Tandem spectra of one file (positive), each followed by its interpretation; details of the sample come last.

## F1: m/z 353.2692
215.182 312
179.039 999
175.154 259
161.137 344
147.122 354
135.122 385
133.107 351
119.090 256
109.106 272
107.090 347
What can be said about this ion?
Best ion formula, uncertain: C21H37O4+. A better scan would help confirm this. Much of the strong signal is not assigned to this ion. Retention time: 384 s.

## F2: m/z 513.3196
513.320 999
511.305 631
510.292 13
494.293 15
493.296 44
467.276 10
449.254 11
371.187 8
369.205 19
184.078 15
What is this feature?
Candidate ion formulas, none certain: C26H45N2O8+, score 0.20. Retention time: 388 s.

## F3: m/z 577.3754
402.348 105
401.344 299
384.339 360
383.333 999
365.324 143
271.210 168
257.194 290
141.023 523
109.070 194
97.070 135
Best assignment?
Likely formula C33H52O8 ([M+H]+, ion C33H53O8+). Likely class: Steroids and steroid derivatives. Retention time: 392 s.
Peak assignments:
  257.194: C18H25O+
  271.210: C19H27O+
  365.324: C27H41+
  383.333: C27H43O+
  401.344: C27H45O2+

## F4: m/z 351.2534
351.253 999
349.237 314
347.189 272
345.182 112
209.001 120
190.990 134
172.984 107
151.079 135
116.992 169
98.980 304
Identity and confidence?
Composition C19H36NaO4+; not identified further. Another ion of the same compound would help confirm this. Much of the strong signal is not assigned to this ion. Retention time: 392 s.

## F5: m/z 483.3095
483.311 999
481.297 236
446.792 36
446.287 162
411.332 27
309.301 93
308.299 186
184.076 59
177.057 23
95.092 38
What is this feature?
Best ion formula, uncertain: C28H44NaO5+. Another ion of the same compound would help confirm this. Retention time: 394 s.

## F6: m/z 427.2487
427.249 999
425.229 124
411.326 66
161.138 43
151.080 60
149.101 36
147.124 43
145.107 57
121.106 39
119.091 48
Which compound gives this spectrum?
Best ion formula, uncertain: C24H36NaO5+. A better scan would help confirm this. Retention time: 395 s.

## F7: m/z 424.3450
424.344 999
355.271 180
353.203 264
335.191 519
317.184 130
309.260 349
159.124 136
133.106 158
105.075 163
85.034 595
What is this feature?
Best ion formula, uncertain: C25H46NO4+. A better scan would help confirm this. Much of the strong signal is not assigned to this ion. Retention time: 402 s.

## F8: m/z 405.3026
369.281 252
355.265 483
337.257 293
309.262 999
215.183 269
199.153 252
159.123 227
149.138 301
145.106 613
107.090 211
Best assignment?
Composition C25H41O4+; not identified further. A better scan would help confirm this. Much of the strong signal is not assigned to this ion. Retention time: 403 s.

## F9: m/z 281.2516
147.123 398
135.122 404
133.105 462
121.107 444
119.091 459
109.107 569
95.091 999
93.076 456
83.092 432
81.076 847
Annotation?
Composition C18H33O2+; not identified further. Much of the strong signal is not assigned to this ion. Retention time: 405 s.

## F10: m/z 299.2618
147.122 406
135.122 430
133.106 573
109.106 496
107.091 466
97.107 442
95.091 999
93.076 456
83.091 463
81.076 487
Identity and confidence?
Composition C18H35O3+; not identified further. Another ion of the same compound would help confirm this. Much of the strong signal is not assigned to this ion. Retention time: 407 s.

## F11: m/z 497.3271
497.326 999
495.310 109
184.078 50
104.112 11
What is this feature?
Best ion formula, uncertain: C29H46NaO5+. A better scan would help confirm this. Retention time: 414 s.

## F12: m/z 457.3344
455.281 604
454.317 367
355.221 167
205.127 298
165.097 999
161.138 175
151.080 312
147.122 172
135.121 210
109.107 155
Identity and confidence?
Best ion formula, uncertain: C29H45O4+. A better scan would help confirm this. Much of the strong signal is not assigned to this ion. Retention time: 415 s.

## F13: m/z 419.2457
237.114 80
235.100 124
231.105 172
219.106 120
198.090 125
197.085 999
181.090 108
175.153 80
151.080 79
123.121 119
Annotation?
Best ion formula, uncertain: C24H35O6+. A better scan would help confirm this. Much of the strong signal is not assigned to this ion. Retention time: 416 s.

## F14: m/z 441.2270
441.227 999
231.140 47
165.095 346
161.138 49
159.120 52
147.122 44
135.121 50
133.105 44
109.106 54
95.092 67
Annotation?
Composition C24H34NaO6+; not identified further. A better scan would help confirm this. Retention time: 418 s.

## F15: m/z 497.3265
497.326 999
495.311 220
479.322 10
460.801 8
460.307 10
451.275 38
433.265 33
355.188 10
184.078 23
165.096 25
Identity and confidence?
Best ion formula, uncertain: C29H46NaO5+. A better scan would help confirm this. Retention time: 421 s.

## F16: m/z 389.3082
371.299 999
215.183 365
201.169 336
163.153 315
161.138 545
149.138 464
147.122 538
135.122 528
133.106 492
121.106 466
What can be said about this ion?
Composition C25H41O3+; not identified further. A better scan would help confirm this. Much of the strong signal is not assigned to this ion. Retention time: 422 s.

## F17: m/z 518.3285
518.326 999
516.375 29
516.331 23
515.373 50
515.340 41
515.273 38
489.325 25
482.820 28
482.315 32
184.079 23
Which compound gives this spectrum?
Best ion formula, uncertain: C26H49NO7P+. A better scan would help confirm this. Retention time: 426 s.

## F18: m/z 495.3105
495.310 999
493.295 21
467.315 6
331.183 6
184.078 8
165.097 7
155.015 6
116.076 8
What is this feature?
Best ion formula, uncertain: C26H43N2O7+. A better scan would help confirm this. Retention time: 429 s.

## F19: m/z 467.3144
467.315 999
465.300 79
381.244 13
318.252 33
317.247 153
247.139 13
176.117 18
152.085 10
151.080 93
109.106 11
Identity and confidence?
Best ion formula, uncertain: C28H44NaO4+. A better scan would help confirm this. Retention time: 433 s.

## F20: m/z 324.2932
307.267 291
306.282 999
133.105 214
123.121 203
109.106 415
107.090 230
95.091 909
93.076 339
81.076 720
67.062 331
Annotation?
Best ion formula, uncertain: C20H38NO2+. A better scan would help confirm this. Much of the strong signal is not assigned to this ion. Retention time: 434 s.

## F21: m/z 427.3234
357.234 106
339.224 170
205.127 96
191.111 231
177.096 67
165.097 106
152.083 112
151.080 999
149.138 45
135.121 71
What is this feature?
Best ion formula, uncertain: C28H43O3+. Much of the strong signal is not assigned to this ion. Retention time: 435 s.

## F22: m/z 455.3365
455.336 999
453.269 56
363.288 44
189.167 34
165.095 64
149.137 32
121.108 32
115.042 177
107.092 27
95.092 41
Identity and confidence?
Best ion formula, uncertain: C24H48NaO6+. Retention time: 438 s.

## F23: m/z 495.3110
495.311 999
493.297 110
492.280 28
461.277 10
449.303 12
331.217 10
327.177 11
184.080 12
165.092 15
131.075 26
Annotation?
Best ion formula, uncertain: C24H48O8P+. A better scan would help confirm this. Retention time: 441 s.

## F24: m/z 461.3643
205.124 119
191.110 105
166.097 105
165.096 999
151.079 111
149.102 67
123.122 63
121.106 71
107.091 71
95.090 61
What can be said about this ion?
Best ion formula, uncertain: C29H49O4+. A better scan would help confirm this. Much of the strong signal is not assigned to this ion. Retention time: 443 s.

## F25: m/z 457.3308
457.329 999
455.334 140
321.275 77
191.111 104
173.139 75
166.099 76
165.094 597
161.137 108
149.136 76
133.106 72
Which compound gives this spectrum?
Best ion formula, uncertain: C29H45O4+. A better scan would help confirm this. Retention time: 451 s.

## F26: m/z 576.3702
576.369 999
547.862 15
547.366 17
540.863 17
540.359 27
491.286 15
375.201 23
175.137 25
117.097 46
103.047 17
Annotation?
Unknown. Retention time: 452 s.

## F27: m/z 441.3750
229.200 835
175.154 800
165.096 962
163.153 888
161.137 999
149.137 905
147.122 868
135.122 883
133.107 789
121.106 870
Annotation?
Composition C30H49O2+; not identified further. A better scan would help confirm this. Much of the strong signal is not assigned to this ion. Retention time: 454 s.

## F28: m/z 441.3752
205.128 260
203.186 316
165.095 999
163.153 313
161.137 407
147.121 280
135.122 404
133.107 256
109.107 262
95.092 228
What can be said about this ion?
Composition C30H49O2+; not identified further. A better scan would help confirm this. Much of the strong signal is not assigned to this ion. Retention time: 456 s.

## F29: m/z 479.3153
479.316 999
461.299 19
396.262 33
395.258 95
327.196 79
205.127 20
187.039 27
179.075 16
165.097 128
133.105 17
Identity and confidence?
Likely formula C29H44O4 ([M+Na]+, ion C29H44NaO4+). Retention time: 457 s.

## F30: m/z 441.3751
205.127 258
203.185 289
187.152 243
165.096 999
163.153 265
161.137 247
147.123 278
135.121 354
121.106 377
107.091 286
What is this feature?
Best ion formula, uncertain: C30H49O2+. Much of the strong signal is not assigned to this ion. Retention time: 458 s.

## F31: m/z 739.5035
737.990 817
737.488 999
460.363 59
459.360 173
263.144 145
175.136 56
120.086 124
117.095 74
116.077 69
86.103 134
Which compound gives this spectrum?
Composition C42H67N4O7+; not identified further. A better scan would help confirm this. Retention time: 473 s.

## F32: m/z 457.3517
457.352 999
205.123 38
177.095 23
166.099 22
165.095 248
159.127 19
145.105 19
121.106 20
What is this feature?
Best ion formula, uncertain: C26H49O6+. A better scan would help confirm this. Retention time: 481 s.

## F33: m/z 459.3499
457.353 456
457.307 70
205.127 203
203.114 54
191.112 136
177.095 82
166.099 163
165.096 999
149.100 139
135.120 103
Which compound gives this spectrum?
Composition C29H47O4+; not identified further. A better scan would help confirm this. Much of the strong signal is not assigned to this ion. Retention time: 485 s.

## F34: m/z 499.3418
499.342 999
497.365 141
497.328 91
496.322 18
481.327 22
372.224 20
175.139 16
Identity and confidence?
Likely formula C29H48O5 ([M+Na]+, ion C29H48NaO5+). Retention time: 487 s.

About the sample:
Organism: Mus musculus
MS platform: impact
Treatment: uninfected control
Health: healthy
Method: LC-MS C18 positive ESI, maXis Impact
Time: day 3 post-infection
Latitude and longitude as deposited: 32.84 N, 117.26 W
Extract: 50% methanol
Material: feces
Infection phase: post
Keywords: Chagas, fecal, Trypanosoma cruzi
